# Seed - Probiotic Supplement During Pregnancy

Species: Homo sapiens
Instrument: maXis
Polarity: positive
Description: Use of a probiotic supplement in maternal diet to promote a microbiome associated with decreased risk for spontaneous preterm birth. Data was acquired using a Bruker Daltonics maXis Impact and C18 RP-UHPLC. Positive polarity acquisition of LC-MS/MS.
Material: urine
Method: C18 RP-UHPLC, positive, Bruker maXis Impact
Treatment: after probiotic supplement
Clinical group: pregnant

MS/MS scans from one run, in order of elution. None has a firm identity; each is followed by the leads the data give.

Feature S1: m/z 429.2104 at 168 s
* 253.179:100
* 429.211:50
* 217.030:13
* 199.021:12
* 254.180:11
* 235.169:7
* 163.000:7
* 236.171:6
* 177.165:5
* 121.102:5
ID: Tentative composition C19H34NaO9+. This ion alone may not settle the call. Confidence 0.51.
Annotated peaks: 121.102: C9H13+; 177.165: C13H21+; 253.179: C13H26NaO3+; 429.211: C19H34NaO9+ (precursor)

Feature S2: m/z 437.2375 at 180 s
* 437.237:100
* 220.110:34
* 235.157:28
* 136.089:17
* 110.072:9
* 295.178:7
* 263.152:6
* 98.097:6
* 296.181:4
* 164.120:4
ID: Tentatively Nonaethylene glycol, OCCOCCOCCOCCOCCOCCOCCOCCOCCO (C18H38O10, [M+Na]+). This ion alone may not settle the call. Confidence 0.69.
Annotated peaks: 235.157: C11H23O5+; 263.152: C12H23O6+; 295.178: C13H27O7+; 437.237: C18H38NaO10+ (precursor)

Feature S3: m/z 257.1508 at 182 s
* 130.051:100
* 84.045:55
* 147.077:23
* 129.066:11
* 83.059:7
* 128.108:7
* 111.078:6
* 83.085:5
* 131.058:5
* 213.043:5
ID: C12H21N2O4+; most likely C12H20N2O4 as [M+H]+. No structure assigned. Confidence 0.72.
Annotated peaks: 83.085: C6H11+; 84.045: C4H6NO+; 128.108: C7H14NO+; 129.066: C5H9N2O2+; 130.051: C5H8NO3+; 147.077: C5H11N2O3+
Ranked candidates for C12H20N2O4 [M+H]+: N(2)-[(2E)-3-methylhex-2-enoyl]-glutamine, CCCC(C)=CC(=O)NC(CCC(N)=O)C(=O)O (0.17); 5-amino-2-(hept-2-enoylamino)-5-oxopentanoic acid, CCCCC=CC(=O)NC(CCC(N)=O)C(=O)O (in silico) (0.06); other (0.77)

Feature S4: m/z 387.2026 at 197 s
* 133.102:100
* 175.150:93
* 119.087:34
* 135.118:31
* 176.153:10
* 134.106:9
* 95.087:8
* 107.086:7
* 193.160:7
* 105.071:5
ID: C19H31O8+; most likely C19H30O8 as [M+H]+. No structure assigned. Confidence 0.83.
Annotated peaks: 95.087: C7H11+; 105.071: C8H9+; 107.086: C8H11+; 119.087: C9H11+; 133.102: C10H13+; 135.118: C10H15+; 175.150: C13H19+; 193.160: C13H21O+

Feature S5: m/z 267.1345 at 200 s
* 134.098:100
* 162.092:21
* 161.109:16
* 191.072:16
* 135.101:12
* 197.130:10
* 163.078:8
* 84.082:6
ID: C13H19N2O4+; most likely C13H18N2O4 as [M+H]+. No structure assigned. A better scan would help confirm this. Confidence 0.80.
Annotated peaks: 84.082: C5H10N+; 134.098: C9H12N+; 161.109: C10H13N2+; 162.092: C10H12NO+; 163.078: C10H11O2+; 191.072: C11H11O3+; 197.130: C10H17N2O2+
Ranked candidates for C13H18N2O4 [M+H]+: CC(=O)NC(CCCCn1cccc1C=O)C(=O)O (in silico) (0.16); other (0.84)

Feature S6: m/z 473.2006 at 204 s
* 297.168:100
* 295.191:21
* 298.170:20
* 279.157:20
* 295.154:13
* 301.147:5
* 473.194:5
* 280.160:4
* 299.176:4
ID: C20H34NaO11+; most likely C20H34O11 as [M+Na]+. No structure assigned. Confidence 0.76.
Annotated peaks: 279.157: C14H24NaO4+; 297.168: C14H26NaO5+; 301.147: C18H21O4+

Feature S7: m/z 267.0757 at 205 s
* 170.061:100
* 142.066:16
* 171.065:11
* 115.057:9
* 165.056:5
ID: Tentative composition C13H12N2NaO3+. Confidence 0.78.
Annotated peaks: 115.057: C9H7+; 142.066: C10H8N+; 165.056: C9H9O3+
Ranked candidates for C13H12N2O3 [M+Na]+: 2-[3-(1H-indol-2-yl)prop-2-enoylamino]acetic acid, O=C(O)CNC(=O)C=Cc1cc2ccccc2[nH]1 (0.15); Indolyl-3-acryloylglycine, O=C(O)CNC(=O)C=Cc1c[nH]c2ccccc12 (0.05); other (0.80)

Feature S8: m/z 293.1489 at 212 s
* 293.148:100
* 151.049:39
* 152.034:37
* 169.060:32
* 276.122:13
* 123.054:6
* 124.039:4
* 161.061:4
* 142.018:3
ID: Tentatively the lipid FA 8:1 amide of glutamine (C13H22N2O4, [M+Na]+). Confidence 0.57.
Annotated peaks: 123.054: C4H8N2NaO+; 151.049: C5H8N2NaO2+; 161.061: C10H9O2+; 169.060: C5H10N2NaO3+; 276.122: C13H19NNaO4+; 293.148: C13H22N2NaO4+ (precursor)

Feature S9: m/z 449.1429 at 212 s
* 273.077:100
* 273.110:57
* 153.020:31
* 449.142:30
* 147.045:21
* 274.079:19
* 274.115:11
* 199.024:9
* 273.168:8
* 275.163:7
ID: C20H26NaO10+; most likely C20H26O10 as [M+Na]+. No structure assigned. A better scan would help confirm this. Confidence 0.73.
Annotated peaks: 147.045: C9H7O2+; 153.020: C7H5O4+; 273.110: C14H18NaO4+; 449.142: C20H26NaO10+ (precursor)

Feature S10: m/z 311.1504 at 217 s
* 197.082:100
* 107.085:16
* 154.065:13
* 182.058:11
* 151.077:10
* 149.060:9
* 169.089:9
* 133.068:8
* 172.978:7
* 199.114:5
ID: C16H23O6+; most likely C16H22O6 as [M+H]+. No structure assigned. Confidence 0.73.
Annotated peaks: 107.085: C8H11+; 149.060: C9H9O2+; 151.077: C9H11O2+; 197.082: C10H13O4+; 199.114: C14H15O+
Ranked candidates for C16H22O6 [M+H]+: COC1=C(OC)C(=O)C(CCC(C)CCC(=O)O)=C(C)C1=O (0.22); COc1c(O)c(C)c2c(c1OC)OC(C)(CCC(=O)O)CC2 (0.14); other (0.64)

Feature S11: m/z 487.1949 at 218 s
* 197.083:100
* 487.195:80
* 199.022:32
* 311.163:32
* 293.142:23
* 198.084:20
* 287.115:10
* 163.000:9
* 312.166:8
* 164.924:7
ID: Tentatively 16-Glucuronide-estriol, CC12CCC3c4ccc(O)cc4CCC3C1CC(OC1OC(C(=O)O)C(O)C(O)C1O)C2O or a related isomer (C24H32O9, [M+Na]+). Confidence 0.58.
Annotated peaks: 197.083: C10H13O4+; 199.022: C6H8NaO6+; 293.142: C16H21O5+; 311.163: C18H24NaO3+; 487.195: C24H32NaO9+ (precursor)
Ranked candidates for C24H32O9 [M+Na]+: 16-Glucuronide-estriol, CC12CCC3c4ccc(O)cc4CCC3C1CC(OC1OC(C(=O)O)C(O)C(O)C1O)C2O (0.58); other (0.42)

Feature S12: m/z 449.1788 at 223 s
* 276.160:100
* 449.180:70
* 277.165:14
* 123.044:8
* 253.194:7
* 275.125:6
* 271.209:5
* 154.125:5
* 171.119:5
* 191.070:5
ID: C21H30NaO9+; most likely C21H30O9 as [M+Na]+. No structure assigned. This ion alone may not settle the call. Confidence 0.82.
Annotated peaks: 171.119: C13H15+; 275.125: C14H20NaO4+; 449.180: C21H30NaO9+ (precursor)

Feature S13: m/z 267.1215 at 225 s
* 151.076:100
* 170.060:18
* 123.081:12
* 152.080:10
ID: No confident formula. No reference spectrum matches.

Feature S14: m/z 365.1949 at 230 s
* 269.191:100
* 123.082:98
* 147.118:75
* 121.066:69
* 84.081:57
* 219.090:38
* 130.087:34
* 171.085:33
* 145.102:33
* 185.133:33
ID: Tentative composition C16H33N2O3S2+. Confidence 0.58.
Annotated peaks: 84.081: C5H10N+; 121.066: C8H9O+; 123.082: C8H11O+; 130.087: C6H12NO2+; 145.102: C11H13+; 147.118: C11H15+; 171.085: C9H15OS+; 185.133: C14H17+; 219.090: C10H19OS2+
Ranked candidates for C16H32N2O3S2 [M+H]+: CSCCC(CCCCC(=O)NCCCCC(N)C(=O)O)SC (in silico) (0.12); other (0.88)

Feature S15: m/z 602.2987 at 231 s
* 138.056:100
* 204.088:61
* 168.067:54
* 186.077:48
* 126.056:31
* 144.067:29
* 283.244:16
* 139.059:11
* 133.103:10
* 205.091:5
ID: Tentative composition C29H48NO10S+. Confidence 0.61.
Annotated peaks: 126.056: C6H8NO2+; 133.103: C10H13+; 138.056: C7H8NO2+; 144.067: C6H10NO3+; 168.067: C8H10NO3+; 186.077: C8H12NO4+

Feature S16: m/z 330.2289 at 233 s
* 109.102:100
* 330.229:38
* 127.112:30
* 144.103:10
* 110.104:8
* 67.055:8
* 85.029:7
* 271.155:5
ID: C17H32NO5+; most likely C17H31NO5 as [M+H]+. No structure assigned. Confidence 0.87.
Annotated peaks: 67.055: C5H7+; 85.029: C4H5O2+; 109.102: C8H13+; 127.112: C8H15O+; 144.103: C7H14NO2+; 271.155: C14H23O5+; 330.229: C17H32NO5+ (precursor)

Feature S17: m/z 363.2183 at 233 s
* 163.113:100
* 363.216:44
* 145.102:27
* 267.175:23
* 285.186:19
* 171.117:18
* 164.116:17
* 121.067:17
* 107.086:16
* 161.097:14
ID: C21H31O5+; most likely C21H30O5 as [M+H]+. No structure assigned. Likely class: Steroids and steroid derivatives. Confidence 0.92.
Annotated peaks: 107.086: C8H11+; 121.067: C8H9O+; 145.102: C11H13+; 161.097: C11H13O+; 163.113: C11H15O+; 171.117: C13H15+; 267.175: C19H23O+; 285.186: C19H25O2+; 363.216: C21H31O5+ (precursor)
Ranked candidates for C21H30O5 [M+H]+: CC12CCC(=O)C=C1CCC1C2C(=O)CC2(C)C1CCC2(O)C(O)CO (0.16); CC(=O)C1C(O)C(O)C2C3CCC4=CC(=O)CCC4(C)C3C(O)CC12C (0.03); CC12CCC(=O)C=C1CCC1C2C(=O)CC2(C)C(C(O)CO)CCC12O (0.03); other (0.78)

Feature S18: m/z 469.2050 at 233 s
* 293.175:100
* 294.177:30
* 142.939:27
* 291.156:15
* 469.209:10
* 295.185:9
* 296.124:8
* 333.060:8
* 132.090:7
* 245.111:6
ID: Tentative composition C21H34NaO10+. Confidence 0.67.
Annotated peaks: 291.156: C15H24NaO4+; 293.175: C15H26NaO4+; 469.209: C21H34NaO10+ (precursor)

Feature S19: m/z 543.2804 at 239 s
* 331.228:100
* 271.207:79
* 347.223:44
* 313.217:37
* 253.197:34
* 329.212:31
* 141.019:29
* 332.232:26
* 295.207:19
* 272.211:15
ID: C27H43O11+; most likely C27H42O11 as [M+H]+. No structure assigned. Confidence 0.74.
Annotated peaks: 141.019: C6H5O4+; 253.197: C19H25+; 271.207: C19H27O+; 295.207: C21H27O+; 313.217: C21H29O2+; 329.212: C21H29O3+; 331.228: C21H31O3+; 347.223: C21H31O4+
Ranked candidates for C27H42O11 [M+H]+: Cortolone-3-glucuronide, CC12CC(OC3OC(C(=O)O)C(O)C(O)C3O)CCC1CCC1C2C(=O)CC2(C)C1CCC2(O)C(O)CO (0.27); CC12CCC(O)CC1CCC1C2C(O)CC2(C)C1CCC2(O)C(=O)COC1OC(C(=O)O)C(O)C(O)C1O (0.10); CC12CCC(OC3OC(C(=O)O)C(O)C(O)C3O)CC1CCC1C2C(=O)CC2(C)C1CCC2(O)C(O)CO (0.09); CC12CCC(O)CC1CCC1C2C(=O)CC2(C)C1CCC2(OC(=O)C(O)C(O)C(O)C(O)CO)C(=O)CO (0.05); other (0.49)

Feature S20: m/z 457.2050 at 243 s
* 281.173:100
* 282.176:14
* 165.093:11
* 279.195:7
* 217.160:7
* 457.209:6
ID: Reads as metal adduct ion. Confidence 0.64.

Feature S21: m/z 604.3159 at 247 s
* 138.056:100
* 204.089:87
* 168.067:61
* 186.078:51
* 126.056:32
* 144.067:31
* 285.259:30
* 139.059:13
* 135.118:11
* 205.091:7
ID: By mass alone: 135.118 C10H15+. Tentative formulas, best first: C29H50NO10S+, score 0.17. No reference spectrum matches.

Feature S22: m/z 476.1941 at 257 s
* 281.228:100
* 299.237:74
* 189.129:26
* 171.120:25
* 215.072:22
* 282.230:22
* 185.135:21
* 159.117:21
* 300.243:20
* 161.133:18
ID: C24H30NO9+; most likely C24H29NO9 as [M+H]+. No structure assigned. A better scan would help confirm this. Confidence 0.79.
Annotated peaks: 159.117: C12H15+; 161.133: C12H17+; 171.120: C13H15+; 185.135: C14H17+; 189.129: C13H17O+; 215.072: C13H11O3+; 281.228: C21H29+

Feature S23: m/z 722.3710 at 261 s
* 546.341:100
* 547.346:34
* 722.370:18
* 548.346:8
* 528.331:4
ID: C35H57NNaO13+; most likely C35H57NO13 as [M+Na]+. No structure assigned. This ion alone may not settle the call. Confidence 0.82.
Annotated peaks: 546.341: C29H49NNaO7+; 722.370: C35H57NNaO13+ (precursor)

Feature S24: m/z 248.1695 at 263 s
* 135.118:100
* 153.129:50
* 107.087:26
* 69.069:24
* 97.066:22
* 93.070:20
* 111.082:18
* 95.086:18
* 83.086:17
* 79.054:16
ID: Tentative composition C12H26NO2S+. This ion alone may not settle the call. Confidence 0.88.
Annotated peaks: 69.069: C5H9+; 79.054: C6H7+; 83.086: C6H11+; 93.070: C7H9+; 95.086: C7H11+; 97.066: C6H9O+; 107.087: C8H11+; 111.082: C7H11O+; 135.118: C10H15+; 153.129: C10H17O+

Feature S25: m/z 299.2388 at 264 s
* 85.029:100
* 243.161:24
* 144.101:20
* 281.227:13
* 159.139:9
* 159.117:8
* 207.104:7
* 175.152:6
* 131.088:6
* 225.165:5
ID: Composition C21H31O+; not identified further. A better scan would help confirm this. Some main peaks are unassigned, so the spectrum may be mixed.

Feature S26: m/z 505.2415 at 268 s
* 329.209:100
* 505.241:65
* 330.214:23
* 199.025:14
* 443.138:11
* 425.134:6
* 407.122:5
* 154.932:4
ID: C25H38NaO9+; most likely C25H38O9 as [M+Na]+. No structure assigned. A better scan would help confirm this. Confidence 0.79.
Annotated peaks: 329.209: C19H30NaO3+; 505.241: C25H38NaO9+ (precursor)
Ranked candidates for C25H38O9 [M+Na]+: 11-beta-hydroxyandrosterone-3-glucuronide, CC12CC(O)C3C(CCC4CC(OC5OC(C(=O)O)C(O)C(O)C5O)CCC43C)C1CCC2=O (0.33); CC12CCC3C(CCC4CC(OC5OC(C(=O)O)C(O)C(O)C5O)CC(O)C43C)C1CCC2=O (0.07); other (0.60)

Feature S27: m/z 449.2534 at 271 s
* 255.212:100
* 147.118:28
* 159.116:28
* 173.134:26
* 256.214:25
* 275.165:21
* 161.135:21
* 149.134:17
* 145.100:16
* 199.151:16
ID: Tentatively Androsterone glucuronide, CC12CCC3C(CCC4CC(OC5OC(C(=O)O)C(O)C(O)C5O)CCC43C)C1CCC2=O or a related isomer (C25H38O8, [M+H-H2O]+). Confidence 0.56.
Annotated peaks: 147.118: C11H15+; 149.134: C11H17+; 159.116: C12H15+; 161.135: C12H17+; 173.134: C13H17+; 199.151: C15H19+; 255.212: C19H27+; 275.165: C17H23O3+
Ranked candidates for C25H38O8 [M+H-H2O]+: Androsterone glucuronide, CC12CCC3C(CCC4CC(OC5OC(C(=O)O)C(O)C(O)C5O)CCC43C)C1CCC2=O (0.56); CC12CCC3C(CCC4CC(OC(=O)C(O)C(O)C(O)C(O)C=O)CCC43C)C1CCC2=O (0.05); 5alpha-dihydrotestosterone 17-O-(beta-glucuronate), CC12CCC(=O)CC1CCC1C2CCC2(C)C(OC3OC(C(=O)O)C(O)C(O)C3O)CCC12 (0.05); other (0.34)

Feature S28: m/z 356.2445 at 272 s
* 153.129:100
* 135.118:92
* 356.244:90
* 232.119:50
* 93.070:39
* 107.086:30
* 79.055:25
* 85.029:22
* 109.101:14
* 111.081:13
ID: C19H34NO5+; most likely C19H33NO5 as [M+H]+. No structure assigned. Confidence 0.84.
Annotated peaks: 79.055: C6H7+; 85.029: C4H5O2+; 93.070: C7H9+; 107.086: C8H11+; 109.101: C8H13+; 111.081: C7H11O+; 135.118: C10H15+; 153.129: C10H17O+; 232.119: C10H18NO5+; 356.244: C19H34NO5+ (precursor)

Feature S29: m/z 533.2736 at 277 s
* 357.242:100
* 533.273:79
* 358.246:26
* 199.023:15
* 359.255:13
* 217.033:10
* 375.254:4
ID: C27H42NaO9+; most likely C27H42O9 as [M+Na]+. No structure assigned. Confidence 0.88.
Annotated peaks: 199.023: C6H8NaO6+; 217.033: C6H10NaO7+; 357.242: C21H34NaO3+; 359.255: C21H36NaO3+; 533.273: C27H42NaO9+ (precursor)
Ranked candidates for C27H42O9 [M+Na]+: 17alpha-hydroxypregnanolone glucuronide, CC(=O)C1(O)CCC2C3CCC4CC(OC5OC(C(=O)O)C(O)C(O)C5O)CCC4(C)C3CCC21C (0.08); CC12CCC(O)CC1CCC1C2CCC2(C)C(C(=O)COC3OC(C(=O)O)C(O)C(O)C3O)CCC12 (0.06); other (0.86)

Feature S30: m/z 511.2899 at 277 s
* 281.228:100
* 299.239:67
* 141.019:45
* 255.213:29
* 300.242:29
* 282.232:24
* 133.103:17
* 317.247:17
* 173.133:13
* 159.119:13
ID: Tentative composition C27H43O9+. Confidence 0.50.
Annotated peaks: 133.103: C10H13+; 141.019: C6H5O4+; 159.119: C12H15+; 173.133: C13H17+; 255.213: C19H27+; 281.228: C21H29+; 299.239: C21H31O+; 317.247: C21H33O2+

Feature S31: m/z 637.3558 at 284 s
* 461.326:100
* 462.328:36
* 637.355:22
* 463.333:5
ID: Tentative composition C32H54NaO11+. This ion alone may not settle the call. Confidence 0.71.
Annotated peaks: 461.326: C26H46NaO5+; 637.355: C32H54NaO11+ (precursor)

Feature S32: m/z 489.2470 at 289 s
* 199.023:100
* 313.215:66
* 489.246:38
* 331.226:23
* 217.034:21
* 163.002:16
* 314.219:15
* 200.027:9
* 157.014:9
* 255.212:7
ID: Likely Androsterone glucuronide, CC12CCC3C(CCC4CC(OC5OC(C(=O)O)C(O)C(O)C5O)CCC43C)C1CCC2=O or a close isomer (C25H38O8, [M+Na]+). Likely class: Steroids and steroid derivatives. Confidence 0.89.
Annotated peaks: 199.023: C6H8NaO6+; 313.215: C19H30NaO2+; 331.226: C19H32NaO3+; 489.246: C25H38NaO8+ (precursor)
Ranked candidates for C25H38O8 [M+Na]+: Androsterone glucuronide, CC12CCC3C(CCC4CC(OC5OC(C(=O)O)C(O)C(O)C5O)CCC43C)C1CCC2=O (0.89); 5alpha-dihydrotestosterone 17-O-(beta-glucuronate), CC12CCC(=O)CC1CCC1C2CCC2(C)C(OC3OC(C(=O)O)C(O)C(O)C3O)CCC12 (0.05); other (0.06)

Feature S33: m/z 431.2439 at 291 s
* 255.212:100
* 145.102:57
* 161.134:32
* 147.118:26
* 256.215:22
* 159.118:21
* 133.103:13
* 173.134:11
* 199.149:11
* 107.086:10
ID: Likely Androsterone glucuronide, CC12CCC3C(CCC4CC(OC5OC(C(=O)O)C(O)C(O)C5O)CCC43C)C1CCC2=O or a close isomer (C25H38O8, [M+H-2H2O]+). Confidence 0.82.
Annotated peaks: 107.086: C8H11+; 133.103: C10H13+; 145.102: C11H13+; 147.118: C11H15+; 159.118: C12H15+; 161.134: C12H17+; 173.134: C13H17+; 199.149: C15H19+; 255.212: C19H27+
Ranked candidates for C25H38O8 [M+H-2H2O]+: Androsterone glucuronide, CC12CCC3C(CCC4CC(OC5OC(C(=O)O)C(O)C(O)C5O)CCC43C)C1CCC2=O (0.82); 5alpha-dihydrotestosterone 17-O-(beta-glucuronate), CC12CCC(=O)CC1CCC1C2CCC2(C)C(OC3OC(C(=O)O)C(O)C(O)C3O)CCC12 (0.06); other (0.12)

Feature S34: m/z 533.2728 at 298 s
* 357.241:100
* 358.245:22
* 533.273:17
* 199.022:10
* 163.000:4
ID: C27H42NaO9+; most likely C27H42O9 as [M+Na]+. No structure assigned. Confidence 0.89.
Annotated peaks: 163.000: C6H4NaO4+; 199.022: C6H8NaO6+; 357.241: C21H34NaO3+; 533.273: C27H42NaO9+ (precursor)
Ranked candidates for C27H42O9 [M+Na]+: 17alpha-hydroxypregnanolone glucuronide, CC(=O)C1(O)CCC2C3CCC4CC(OC5OC(C(=O)O)C(O)C(O)C5O)CCC4(C)C3CCC21C (0.08); CC12CCC(O)CC1CCC1C2CCC2(C)C(C(=O)COC3OC(C(=O)O)C(O)C(O)C3O)CCC12 (0.06); other (0.86)
